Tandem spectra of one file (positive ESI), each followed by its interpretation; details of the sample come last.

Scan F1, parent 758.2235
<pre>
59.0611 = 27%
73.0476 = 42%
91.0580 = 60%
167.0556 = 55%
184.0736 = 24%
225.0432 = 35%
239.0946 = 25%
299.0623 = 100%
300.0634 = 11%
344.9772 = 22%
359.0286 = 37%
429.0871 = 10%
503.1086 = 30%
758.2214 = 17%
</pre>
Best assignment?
Reads as siloxane background ion. RT = 148 s

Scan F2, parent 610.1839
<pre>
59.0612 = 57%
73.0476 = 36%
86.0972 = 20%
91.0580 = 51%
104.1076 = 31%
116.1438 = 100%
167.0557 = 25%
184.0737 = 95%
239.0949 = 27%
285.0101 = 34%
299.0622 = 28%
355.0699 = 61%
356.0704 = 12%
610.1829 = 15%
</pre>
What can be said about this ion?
Reads as siloxane background ion. A better scan would help confirm this. RT = 140 s

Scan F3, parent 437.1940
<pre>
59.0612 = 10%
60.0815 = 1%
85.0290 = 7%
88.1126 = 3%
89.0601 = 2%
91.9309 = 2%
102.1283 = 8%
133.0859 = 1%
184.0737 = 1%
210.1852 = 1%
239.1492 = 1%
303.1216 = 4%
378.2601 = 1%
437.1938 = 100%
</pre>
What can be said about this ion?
By mass alone: 102.1283 C6H16N+, 89.0601 C4H9O2+, 88.1126 C5H14N+, 85.0290 C4H5O2+, 60.0815 C3H10N+, 59.0612 C2H7N2+. Possible markers: 89.0601 (polyethylene glycol unit), 85.0290 (the acylcarnitine marker). RT = 144 s

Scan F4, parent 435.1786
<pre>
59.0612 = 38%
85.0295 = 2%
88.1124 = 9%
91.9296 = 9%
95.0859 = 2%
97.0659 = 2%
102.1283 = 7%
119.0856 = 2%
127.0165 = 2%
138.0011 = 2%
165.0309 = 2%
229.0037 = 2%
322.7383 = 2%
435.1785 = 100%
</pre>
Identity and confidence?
Best ion formula, uncertain: C24H28NaO6+. This ion alone may not settle the call. RT = 149 s

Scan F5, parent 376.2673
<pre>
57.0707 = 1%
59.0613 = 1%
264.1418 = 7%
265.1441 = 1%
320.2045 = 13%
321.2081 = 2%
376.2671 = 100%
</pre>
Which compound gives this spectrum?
The ion is C17H39NNaO6+. This ion alone may not settle the call. RT = 144 s

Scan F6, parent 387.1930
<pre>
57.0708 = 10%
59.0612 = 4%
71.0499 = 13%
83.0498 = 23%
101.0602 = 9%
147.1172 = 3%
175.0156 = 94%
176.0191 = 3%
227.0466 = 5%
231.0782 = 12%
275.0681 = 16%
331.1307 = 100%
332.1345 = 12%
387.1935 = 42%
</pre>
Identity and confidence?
Best ion formula, uncertain: C21H27N2O5+. RT = 139 s.
Assigned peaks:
- 387.1935 precursor
- 331.1307 C17H19N2O5+
- 275.0681 C13H11N2O5+
- 231.0782 C12H11N2O3+
- 227.0466 C12H7N2O3+
- 101.0602 C5H9O2+
- 83.0498 C5H7O+
- 71.0499 C4H7O+
- 59.0612 C2H7N2+
- 57.0708 C4H9+

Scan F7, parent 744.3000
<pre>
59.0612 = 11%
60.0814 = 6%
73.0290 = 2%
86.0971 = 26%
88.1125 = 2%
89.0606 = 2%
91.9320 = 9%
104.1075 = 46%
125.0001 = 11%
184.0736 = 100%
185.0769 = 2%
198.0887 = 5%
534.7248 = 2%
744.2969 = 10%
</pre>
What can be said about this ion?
By mass alone: 104.1075 C5H14NO+, 86.0971 C5H12N+, 60.0814 C3H10N+, 59.0612 C2H7N2+. Possible markers: 104.1075 (choline). RT = 146 s

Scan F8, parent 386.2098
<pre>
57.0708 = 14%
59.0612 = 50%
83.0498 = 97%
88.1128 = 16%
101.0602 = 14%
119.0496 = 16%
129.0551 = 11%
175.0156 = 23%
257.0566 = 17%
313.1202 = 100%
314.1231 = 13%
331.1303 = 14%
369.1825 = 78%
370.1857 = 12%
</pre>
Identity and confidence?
Best ion formula, uncertain: C19H33NO5P+. RT = 145 s.
Assigned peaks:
- 369.1825 C19H30O5P+
- 313.1202 C15H22O5P+
- 175.0156 C6H8O4P+
- 119.0496 C8H7O+
- 101.0602 C5H9O2+
- 83.0498 C5H7O+
- 57.0708 C4H9+

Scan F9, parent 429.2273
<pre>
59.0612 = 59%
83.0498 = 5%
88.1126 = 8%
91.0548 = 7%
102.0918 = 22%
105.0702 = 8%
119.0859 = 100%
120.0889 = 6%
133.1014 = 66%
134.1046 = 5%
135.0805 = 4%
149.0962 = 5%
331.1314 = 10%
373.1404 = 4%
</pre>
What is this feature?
Best ion formula, uncertain: C25H33O6+. A better scan would help confirm this. RT = 140 s.
Assigned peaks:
- 149.0962 C10H13O+
- 135.0805 C9H11O+
- 133.1014 C10H13+
- 119.0859 C9H11+
- 105.0702 C8H9+
- 91.0548 C7H7+
- 83.0498 C5H7O+

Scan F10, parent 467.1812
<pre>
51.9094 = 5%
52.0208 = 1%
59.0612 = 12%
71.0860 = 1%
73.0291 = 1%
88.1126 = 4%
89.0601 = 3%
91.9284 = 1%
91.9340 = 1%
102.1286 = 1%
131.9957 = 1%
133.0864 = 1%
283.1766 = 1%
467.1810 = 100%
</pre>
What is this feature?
By mass alone: 102.1286 C6H16N+, 89.0601 C4H9O2+, 88.1126 C5H14N+, 73.0291 C3H5O2+, 71.0860 C5H11+, 59.0612 C2H7N2+. Possible markers: 89.0601 (polyethylene glycol unit). RT = 140 s

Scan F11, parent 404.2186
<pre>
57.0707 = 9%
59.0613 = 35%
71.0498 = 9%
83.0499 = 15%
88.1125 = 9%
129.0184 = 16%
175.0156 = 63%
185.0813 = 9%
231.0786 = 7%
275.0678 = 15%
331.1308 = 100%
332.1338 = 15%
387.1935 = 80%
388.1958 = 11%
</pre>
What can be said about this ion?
Reads as metal adduct ion. RT = 137 s

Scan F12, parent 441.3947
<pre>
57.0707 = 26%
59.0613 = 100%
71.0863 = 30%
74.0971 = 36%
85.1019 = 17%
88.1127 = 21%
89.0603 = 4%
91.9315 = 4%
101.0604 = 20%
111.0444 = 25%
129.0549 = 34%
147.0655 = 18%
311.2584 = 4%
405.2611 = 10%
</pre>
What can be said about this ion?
Ion C27H53O4+, likely [M+H]+ of C27H52O4; structure open. RT = 148 s.
Assigned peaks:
- 147.0655 C6H11O4+
- 129.0549 C6H9O3+
- 111.0444 C6H7O2+
- 101.0604 C5H9O2+
- 85.1019 C6H13+
- 71.0863 C5H11+
- 57.0707 C4H9+
Possible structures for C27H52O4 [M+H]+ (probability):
- 0.14 CCCCCCCCCCCCCOC(=O)CCCCC(=O)OCCCCCCCC (in silico)
- 0.86 none of these

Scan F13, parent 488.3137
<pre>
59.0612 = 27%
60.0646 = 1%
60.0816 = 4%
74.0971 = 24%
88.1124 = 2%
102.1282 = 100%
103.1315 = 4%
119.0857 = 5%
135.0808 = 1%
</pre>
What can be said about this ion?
By mass alone: 102.1282 C6H16N+, 74.0971 C4H12N+, 59.0612 C2H7N2+. RT = 136 s

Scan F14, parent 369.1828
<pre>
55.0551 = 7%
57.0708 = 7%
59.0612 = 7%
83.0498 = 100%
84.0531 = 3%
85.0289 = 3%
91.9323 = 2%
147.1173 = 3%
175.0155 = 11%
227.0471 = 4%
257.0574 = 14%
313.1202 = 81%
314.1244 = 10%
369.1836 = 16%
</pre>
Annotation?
Best ion formula, uncertain: C21H25N2O4+. A better scan would help confirm this. RT = 143 s.
Assigned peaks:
- 369.1836 precursor
- 313.1202 C17H17N2O4+
- 257.0574 C13H9N2O4+
- 227.0471 C12H7N2O3+
- 83.0498 C5H7O+
- 59.0612 C2H7N2+
- 57.0708 C4H9+
- 55.0551 C4H7+

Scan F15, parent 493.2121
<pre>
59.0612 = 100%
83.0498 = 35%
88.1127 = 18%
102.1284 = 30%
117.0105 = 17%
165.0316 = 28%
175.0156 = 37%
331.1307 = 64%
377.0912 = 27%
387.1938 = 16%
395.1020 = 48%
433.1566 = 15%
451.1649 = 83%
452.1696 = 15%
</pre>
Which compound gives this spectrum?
Best ion formula, uncertain: C22H39O8P2+. This ion alone may not settle the call. RT = 145 s.
Assigned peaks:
- 451.1649 C19H33O8P2+
- 433.1566 C19H31O7P2+
- 395.1020 C15H25O8P2+
- 377.0912 C15H23O7P2+
- 175.0156 C6H8O4P+
- 165.0316 C5H10O4P+
- 83.0498 C5H7O+

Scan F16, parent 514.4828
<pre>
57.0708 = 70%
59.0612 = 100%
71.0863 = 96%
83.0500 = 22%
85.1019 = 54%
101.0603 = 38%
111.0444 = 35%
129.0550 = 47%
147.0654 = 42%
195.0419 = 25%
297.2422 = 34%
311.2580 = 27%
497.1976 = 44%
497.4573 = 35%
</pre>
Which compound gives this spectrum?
The ion is C31H64NO4+. Class: Fatty Acyls. RT = 138 s.
Assigned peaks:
- 497.4573 C31H61O4+
- 147.0654 C6H11O4+
- 129.0550 C6H9O3+
- 111.0444 C6H7O2+
- 101.0603 C5H9O2+
- 85.1019 C6H13+
- 83.0500 C5H7O+
- 71.0863 C5H11+
- 57.0708 C4H9+

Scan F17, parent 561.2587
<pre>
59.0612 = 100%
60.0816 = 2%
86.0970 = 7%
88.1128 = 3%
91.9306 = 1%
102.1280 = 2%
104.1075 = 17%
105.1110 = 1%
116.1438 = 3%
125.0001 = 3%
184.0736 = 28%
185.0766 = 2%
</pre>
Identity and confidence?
By mass alone: 104.1075 C5H14NO+, 86.0970 C5H12N+, 59.0612 C2H7N2+. Possible markers: 104.1075 (choline). RT = 148 s

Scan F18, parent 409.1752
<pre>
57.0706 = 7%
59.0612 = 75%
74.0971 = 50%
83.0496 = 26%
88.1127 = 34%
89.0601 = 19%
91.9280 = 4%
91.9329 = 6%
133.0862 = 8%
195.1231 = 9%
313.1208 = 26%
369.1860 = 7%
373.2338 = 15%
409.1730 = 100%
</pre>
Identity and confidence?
Tentative formulas, best first: C23H25N2O5+ 0.64. If right, neutral C23H24N2O5, [M+H]+. If C23H25N2O5+: fragment formulas: 313.1208 C17H17N2O4+, 88.1127 C5H14N+, 83.0496 C5H7O+, 74.0971 C4H12N+, 59.0612 C2H7N2+, 57.0706 C4H9+. RT = 142 s

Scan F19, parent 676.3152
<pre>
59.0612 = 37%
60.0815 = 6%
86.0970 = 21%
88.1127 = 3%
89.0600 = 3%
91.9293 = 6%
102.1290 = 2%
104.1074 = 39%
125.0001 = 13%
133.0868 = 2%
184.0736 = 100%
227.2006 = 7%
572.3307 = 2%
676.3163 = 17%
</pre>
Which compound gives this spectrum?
By mass alone: 104.1074 C5H14NO+, 86.0970 C5H12N+, 60.0815 C3H10N+, 59.0612 C2H7N2+. Possible markers: 104.1074 (choline). RT = 146 s

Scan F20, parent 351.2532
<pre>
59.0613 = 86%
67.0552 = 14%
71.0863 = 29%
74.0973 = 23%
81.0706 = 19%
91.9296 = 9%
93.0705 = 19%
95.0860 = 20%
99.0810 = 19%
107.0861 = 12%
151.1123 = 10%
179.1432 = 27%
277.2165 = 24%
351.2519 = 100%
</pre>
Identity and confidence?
Ion C21H35O4+, likely [M+H]+ of C21H34O4; structure open. RT = 147 s.
Assigned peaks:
- 351.2519 precursor
- 277.2165 C18H29O2+
- 179.1432 C12H19O+
- 151.1123 C10H15O+
- 107.0861 C8H11+
- 99.0810 C6H11O+
- 95.0860 C7H11+
- 93.0705 C7H9+
- 81.0706 C6H9+
- 71.0863 C5H11+
- 67.0552 C5H7+

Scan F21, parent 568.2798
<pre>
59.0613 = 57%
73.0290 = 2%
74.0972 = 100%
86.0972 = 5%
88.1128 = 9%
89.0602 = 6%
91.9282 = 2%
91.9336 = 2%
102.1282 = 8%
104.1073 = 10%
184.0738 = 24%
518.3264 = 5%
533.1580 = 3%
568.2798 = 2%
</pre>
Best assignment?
By mass alone: 104.1073 C5H14NO+, 102.1282 C6H16N+, 89.0602 C4H9O2+, 88.1128 C5H14N+, 74.0972 C4H12N+, 59.0613 C2H7N2+. RT = 140 s

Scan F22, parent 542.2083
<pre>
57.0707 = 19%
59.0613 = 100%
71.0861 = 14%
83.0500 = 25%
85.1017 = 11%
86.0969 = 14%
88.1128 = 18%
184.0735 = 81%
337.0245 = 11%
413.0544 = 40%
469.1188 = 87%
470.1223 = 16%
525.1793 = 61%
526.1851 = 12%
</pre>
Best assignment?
Best ion formula, uncertain: C25H38NO8P2+. RT = 146 s.
Assigned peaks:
- 525.1793 C25H35O8P2+
- 469.1188 C21H27O8P2+
- 413.0544 C17H19O8P2+
- 337.0245 C11H15O8P2+
- 85.1017 C6H13+
- 83.0500 C5H7O+
- 71.0861 C5H11+
- 57.0707 C4H9+

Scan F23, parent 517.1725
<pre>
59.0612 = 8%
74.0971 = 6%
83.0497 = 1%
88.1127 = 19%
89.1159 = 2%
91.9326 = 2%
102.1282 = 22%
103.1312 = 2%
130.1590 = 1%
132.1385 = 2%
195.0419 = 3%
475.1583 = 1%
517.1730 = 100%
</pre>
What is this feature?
By mass alone: 132.1385 C7H18NO+, 102.1282 C6H16N+, 88.1127 C5H14N+, 74.0971 C4H12N+, 59.0612 C2H7N2+. RT = 139 s

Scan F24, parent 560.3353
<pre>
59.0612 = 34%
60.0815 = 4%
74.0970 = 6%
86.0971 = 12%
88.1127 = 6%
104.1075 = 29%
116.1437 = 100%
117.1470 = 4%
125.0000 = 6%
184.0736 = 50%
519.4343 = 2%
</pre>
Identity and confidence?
By mass alone: 116.1437 C7H18N+, 104.1075 C5H14NO+, 88.1127 C5H14N+, 86.0971 C5H12N+, 74.0970 C4H12N+, 59.0612 C2H7N2+. Possible markers: 104.1075 (choline). RT = 142 s

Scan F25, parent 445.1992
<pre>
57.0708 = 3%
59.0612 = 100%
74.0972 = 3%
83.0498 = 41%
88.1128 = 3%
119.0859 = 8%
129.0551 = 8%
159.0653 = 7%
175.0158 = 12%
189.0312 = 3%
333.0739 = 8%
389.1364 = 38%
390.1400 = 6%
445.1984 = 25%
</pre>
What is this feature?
Tentative formulas, best first: C19H30N6NaO3S+ 0.25. By mass alone: 119.0859 C9H11+, 83.0498 C5H7O+, 59.0612 C2H7N2+. RT = 143 s

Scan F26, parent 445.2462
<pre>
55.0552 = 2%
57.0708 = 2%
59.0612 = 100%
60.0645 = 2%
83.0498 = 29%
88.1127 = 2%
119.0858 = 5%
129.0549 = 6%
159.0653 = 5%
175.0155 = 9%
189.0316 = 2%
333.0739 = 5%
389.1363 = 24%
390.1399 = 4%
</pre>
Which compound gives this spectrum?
By mass alone: 83.0498 C5H7O+, 59.0612 C2H7N2+. RT = 141 s

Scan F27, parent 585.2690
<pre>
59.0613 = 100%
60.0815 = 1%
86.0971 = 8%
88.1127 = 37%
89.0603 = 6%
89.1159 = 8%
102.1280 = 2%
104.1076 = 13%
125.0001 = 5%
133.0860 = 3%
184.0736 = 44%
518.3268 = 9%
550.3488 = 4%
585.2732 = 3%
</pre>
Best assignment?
By mass alone: 104.1076 C5H14NO+, 89.0603 C4H9O2+, 88.1127 C5H14N+, 86.0971 C5H12N+, 59.0613 C2H7N2+. RT = 139 s

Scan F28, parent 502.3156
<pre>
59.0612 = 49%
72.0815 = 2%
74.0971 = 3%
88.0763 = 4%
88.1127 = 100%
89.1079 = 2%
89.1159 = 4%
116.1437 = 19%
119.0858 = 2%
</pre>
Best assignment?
By mass alone: 116.1437 C7H18N+, 88.1127 C5H14N+, 59.0612 C2H7N2+. RT = 137 s

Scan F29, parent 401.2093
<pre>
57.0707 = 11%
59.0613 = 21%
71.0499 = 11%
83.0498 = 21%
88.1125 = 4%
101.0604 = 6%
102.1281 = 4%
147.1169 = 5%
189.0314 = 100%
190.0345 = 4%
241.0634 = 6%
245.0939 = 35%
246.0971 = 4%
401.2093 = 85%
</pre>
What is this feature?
Best ion formula, uncertain: C20H34O6P+. RT = 146 s.
Assigned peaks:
- 401.2093 precursor
- 245.0939 C11H18O4P+
- 241.0634 C11H14O4P+
- 189.0314 C7H10O4P+
- 147.1169 C11H15+
- 101.0604 C5H9O2+
- 83.0498 C5H7O+
- 71.0499 C4H7O+
- 57.0707 C4H9+

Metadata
Acquired on: Q-Exactive
Preparation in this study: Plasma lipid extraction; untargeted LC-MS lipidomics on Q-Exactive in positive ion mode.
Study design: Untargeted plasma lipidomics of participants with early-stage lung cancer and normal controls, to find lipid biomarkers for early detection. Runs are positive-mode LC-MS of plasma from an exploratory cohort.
Run type: pooled QC
Dataset: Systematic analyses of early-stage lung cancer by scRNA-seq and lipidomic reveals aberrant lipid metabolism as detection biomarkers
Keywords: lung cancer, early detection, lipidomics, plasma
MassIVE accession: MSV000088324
